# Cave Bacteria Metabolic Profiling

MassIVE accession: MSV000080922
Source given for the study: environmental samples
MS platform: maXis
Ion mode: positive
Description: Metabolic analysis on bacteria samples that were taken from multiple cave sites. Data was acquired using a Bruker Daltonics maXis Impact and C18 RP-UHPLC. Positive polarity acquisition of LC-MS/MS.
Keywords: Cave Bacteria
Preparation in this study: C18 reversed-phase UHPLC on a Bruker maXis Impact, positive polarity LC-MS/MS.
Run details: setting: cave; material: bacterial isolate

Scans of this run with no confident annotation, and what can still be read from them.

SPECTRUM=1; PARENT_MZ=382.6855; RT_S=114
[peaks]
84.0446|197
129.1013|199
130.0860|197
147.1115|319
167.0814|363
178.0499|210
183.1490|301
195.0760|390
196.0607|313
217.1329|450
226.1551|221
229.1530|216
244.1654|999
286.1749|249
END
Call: Low-mass fragments fit 147.1115 C6H15N2O2+.

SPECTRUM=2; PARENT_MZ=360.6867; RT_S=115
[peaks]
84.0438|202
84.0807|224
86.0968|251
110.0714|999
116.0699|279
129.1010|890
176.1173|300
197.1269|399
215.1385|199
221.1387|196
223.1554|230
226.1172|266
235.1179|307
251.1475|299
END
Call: Low-mass fragments fit 116.0699 C5H10NO2+, 86.0968 C5H12N+, 84.0807 C5H10N+. Often a marker: 86.0968 (leucine or isoleucine immonium), 84.0807 (lysine or pipecolate immonium); isomers are possible.

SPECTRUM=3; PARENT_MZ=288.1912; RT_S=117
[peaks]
84.0804|90 = C5H10N+
86.0967|999 = C5H12N+
116.0689|148 = C5H10NO2+
118.0849|400 = C5H12NO2+
120.0800|247 = C8H10N+
129.1016|505 = C6H13N2O+
130.0633|80
143.1174|463 = C7H15N2O+
171.1116|88 = C8H15N2O2+
175.1063|140 = C7H15N2O3+
182.0837|134
183.0874|76
211.0845|171
241.0955|111
END
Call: C13H26N3O4+; most likely C13H25N3O4 as [M+H]+. No structure assigned. Confidence 0.82.
Chance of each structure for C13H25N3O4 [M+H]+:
Leu-Gly-Val, CC(C)CC(N)C(=O)NCC(=O)NC(C(=O)O)C(C)C 19%
Gly-Ile-Val, CCC(C)C(NC(=O)CN)C(=O)NC(C(=O)O)C(C)C 15%
Gly-Leu-Val, CC(C)CC(NC(=O)CN)C(=O)NC(C(=O)O)C(C)C 13%
Ile-Gly-Val, CCC(C)C(N)C(=O)NCC(=O)NC(C(=O)O)C(C)C 5%
none of these 48%

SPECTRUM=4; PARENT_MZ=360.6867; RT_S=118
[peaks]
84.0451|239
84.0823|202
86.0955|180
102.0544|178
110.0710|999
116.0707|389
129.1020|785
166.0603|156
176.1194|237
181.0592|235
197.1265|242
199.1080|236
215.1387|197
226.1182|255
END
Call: Low-mass fragments fit 116.0707 C5H10NO2+, 102.0544 C4H8NO2+, 86.0955 C5H12N+, 84.0823 C5H10N+, 84.0451 C4H6NO+. Often a marker: 86.0955 (leucine or isoleucine immonium), 84.0823 (lysine or pipecolate immonium), 84.0451 (glutamate or glutamine fragment); isomers are possible.

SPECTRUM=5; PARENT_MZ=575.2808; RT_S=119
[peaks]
120.0801|363 = C8H10N+
185.0910|296
217.1328|717 = C13H17N2O+
226.1179|255 = C10H16N3O3+
229.1538|999 = C11H21N2O3+
245.1264|502
312.1903|243
331.1591|680
332.1268|338 = C16H18N3O5+
350.1370|236
376.1877|349
428.2114|758
429.2148|219
575.2810|307 = precursor
END
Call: [M+H]+ of C27H38N6O8; a weak lead is NC(=O)CCC(NC(=O)C1CCCN1C(=O)C1CCCN1C(=O)C(N)Cc1ccccc1)C(=O)NC(CO)C(=O)O or something close to it. Confidence 0.57.
Chance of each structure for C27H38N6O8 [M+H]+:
NC(=O)CCC(NC(=O)C1CCCN1C(=O)C1CCCN1C(=O)C(N)Cc1ccccc1)C(=O)NC(CO)C(=O)O 57%
none of these 43%

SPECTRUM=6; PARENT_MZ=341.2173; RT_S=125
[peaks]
86.0963|381 = C5H12N+
102.0556|393 = C4H8NO2+
110.0708|999 = C5H8N3+
129.1016|721 = C6H13N2O+
130.0842|381
136.0715|386 = C3H10N3O3+
140.0867|328
155.0937|444 = C6H11N4O+
156.0783|449
180.0756|830 = C8H10N3O2+
197.1284|569 = C10H17N2O2+
227.1021|343 = C10H15N2O4+
235.0842|400
244.1643|538 = C11H22N3O3+ (C5H7NO lost)
END
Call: Best ion formula, uncertain: C16H29N4O4+. A better scan would help confirm this. Confidence 0.72.

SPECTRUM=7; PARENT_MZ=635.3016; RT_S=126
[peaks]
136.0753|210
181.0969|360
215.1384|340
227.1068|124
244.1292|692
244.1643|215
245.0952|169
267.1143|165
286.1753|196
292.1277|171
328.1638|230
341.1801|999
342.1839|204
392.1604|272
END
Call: Not annotated.

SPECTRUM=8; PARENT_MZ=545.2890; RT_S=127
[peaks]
86.0963|135 = C5H12N+
147.0764|309 = C5H11N2O3+
148.0595|111 = C5H10NO4+
159.0767|119 = C6H11N2O3+
187.0708|265
213.0861|147
215.1370|165
226.1186|126 = C10H16N3O3+
227.1030|120
230.1130|274 = C9H16N3O4+
244.1291|999 = C10H18N3O4+
245.1334|203
247.1272|138 = C10H19N2O5+
300.1555|191 = C13H22N3O5+
END
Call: C23H41N6O9+; most likely C23H40N6O9 as [M+H]+. No structure assigned. Class: Carboxylic acids and derivatives. A better scan would help confirm this. Confidence 0.87.
Chance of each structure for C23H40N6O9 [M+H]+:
CC(C)C(NC(=O)C1CCCN1C(=O)C(NC(=O)C(CCC(N)=O)NC(=O)C(N)C(C)O)C(C)O)C(=O)O (in silico) 18%
none of these 82%

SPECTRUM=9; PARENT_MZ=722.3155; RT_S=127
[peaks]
203.1169|66 = C12H15N2O+
226.1172|93
235.1168|67
253.1283|78
267.1167|131
323.1708|65
331.1609|222
392.1639|82
428.2131|999
429.2149|205
577.3094|91
605.3044|112
720.3649|272
722.3254|96 = precursor
END
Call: C32H48N7O10S+; most likely C32H47N7O10S as [M+H]+. No structure assigned. A better scan would help confirm this. Confidence 0.75.
Chance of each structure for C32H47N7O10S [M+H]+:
CS(=O)CCC(N)C(=O)NC(Cc1ccccc1)C(=O)N1CCCC1C(=O)N1CCCC1C(=O)NC(CCC(N)=O)C(=O)NC(CO)C(=O)O (in silico) 14%
none of these 86%

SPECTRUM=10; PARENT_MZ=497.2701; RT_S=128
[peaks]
84.0461|65 = C4H6NO+
102.0543|64 = C4H8NO2+
110.0704|66 = C5H8N3+
127.0867|306 = C6H11N2O+
129.1014|94 = C6H13N2O+
133.0602|78 = C4H9N2O3+
155.0813|574 = C7H11N2O2+
197.1278|73 = C10H17N2O2+
213.0863|177
229.1542|73 = C11H21N2O3+
230.1136|999 = C9H16N3O4+
231.1157|117
244.1277|69
331.1615|63 = C13H23N4O6+
END
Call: [M+H]+ of C22H36N6O7; a weak lead is CCC(C)C(NC(=O)C1CCCN1C(=O)CN)C(=O)N1CCCC1C(=O)NC(CC(N)=O)C(=O)O or something close to it. Class: Polypeptides. Confidence 0.52.
Chance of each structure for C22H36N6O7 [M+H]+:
CCC(C)C(NC(=O)C1CCCN1C(=O)CN)C(=O)N1CCCC1C(=O)NC(CC(N)=O)C(=O)O 30%
CC(C)CC(NC(=O)C1CCCN1C(=O)CN)C(=O)N1CCCC1C(=O)NC(CC(N)=O)C(=O)O (in silico) 10%
none of these 60%

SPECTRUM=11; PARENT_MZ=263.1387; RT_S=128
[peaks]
84.0806|125 = C5H10N+
86.0973|193 = C5H12N+
103.0540|213 = C8H7+
116.0701|239 = C5H10NO2+
120.0806|999 = C8H10N+
121.0832|115
129.1016|193 = C6H13N2O+
130.0651|108 = C9H8N+
130.0850|187 = C6H12NO2+
132.0449|108 = C8H6NO+
133.0610|192 = C4H9N2O3+
147.1115|226 = C6H15N2O2+
157.1325|163
244.1653|353
END
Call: C14H19N2O3+; most likely C14H18N2O3 as [M+H]+. No structure assigned. Confidence 0.84.

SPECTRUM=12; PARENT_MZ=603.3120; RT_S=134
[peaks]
129.1039|65 = C6H13N2O+
136.0753|93 = C8H10NO+
147.0755|242 = C5H11N2O3+
169.1324|175
197.1281|230 = C10H17N2O2+
203.1015|67
215.1397|86 = C10H19N2O3+
227.1040|93
233.1283|102 = C13H17N2O2+
244.1284|999 = C10H18N3O4+
245.1310|155
261.1212|72
407.1874|131
603.3117|208 = precursor
END
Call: Likely CC(C)C(N)C(=O)N1CCCC1C(=O)NC(Cc1ccc(O)cc1)C(=O)N1CCCC1C(=O)NC(CCC(N)=O)C(=O)O or a close isomer (C29H42N6O8, [M+H]+). Confidence 0.74.
Chance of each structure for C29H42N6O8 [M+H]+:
CC(C)C(N)C(=O)N1CCCC1C(=O)NC(Cc1ccc(O)cc1)C(=O)N1CCCC1C(=O)NC(CCC(N)=O)C(=O)O 74%
none of these 26%

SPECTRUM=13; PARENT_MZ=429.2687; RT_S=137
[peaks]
86.0972|238 = C5H12N+
129.1025|161 = C6H13N2O+
147.0763|156 = C5H11N2O3+
155.1176|320 = C8H15N2O+
169.1330|254 = C9H17N2O+
183.1129|111 = C9H15N2O2+
183.1489|499 = C10H19N2O+
197.1284|632 = C10H17N2O2+
199.1806|196 = C11H23N2O+
203.1016|999 = C8H15N2O4+
204.1037|130
211.1424|248
215.1389|305 = C10H19N2O3+
244.1275|293 = C10H18N3O4+
END
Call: Best ion formula, uncertain: C20H37N4O6+. Confidence 0.59.

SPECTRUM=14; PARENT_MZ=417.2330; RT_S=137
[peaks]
86.0972|679 = C5H12N+
102.0549|371 = C4H8NO2+
129.1016|428 = C6H13N2O+
141.0674|524 = C6H9N2O2+
159.0763|999 = C6H11N2O3+
173.1283|279 = C8H17N2O2+
187.0701|852 = C7H11N2O4+
187.1080|460 = C8H15N2O3+
197.1293|441 = C10H17N2O2+
201.1222|897 = C9H17N2O3+
215.1014|379 = C9H15N2O4+
215.1373|270 = C10H19N2O3+
229.1152|305 = C5H17N4O6+
231.1693|369 = C11H23N2O3+
END
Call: C18H33N4O7+; most likely C18H32N4O7 as [M+H]+. No structure assigned. A better scan would help confirm this. Confidence 0.90.

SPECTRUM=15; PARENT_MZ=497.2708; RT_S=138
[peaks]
127.0864|255 = C6H11N2O+
133.0609|60 = C4H9N2O3+
155.0816|361 = C7H11N2O2+
213.0864|151
230.1134|999 = C9H16N3O4+
231.1155|84
240.1698|35
244.1625|30
250.1549|32
268.1631|38
END
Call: [M+H]+ of C22H36N6O7; a weak lead is CCC(C)C(NC(=O)C1CCCN1C(=O)CN)C(=O)N1CCCC1C(=O)NC(CC(N)=O)C(=O)O or something close to it. Class: Polypeptides. Confidence 0.52.
Chance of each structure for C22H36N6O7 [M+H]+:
CCC(C)C(NC(=O)C1CCCN1C(=O)CN)C(=O)N1CCCC1C(=O)NC(CC(N)=O)C(=O)O 30%
CC(C)CC(NC(=O)C1CCCN1C(=O)CN)C(=O)N1CCCC1C(=O)NC(CC(N)=O)C(=O)O (in silico) 10%
none of these 60%
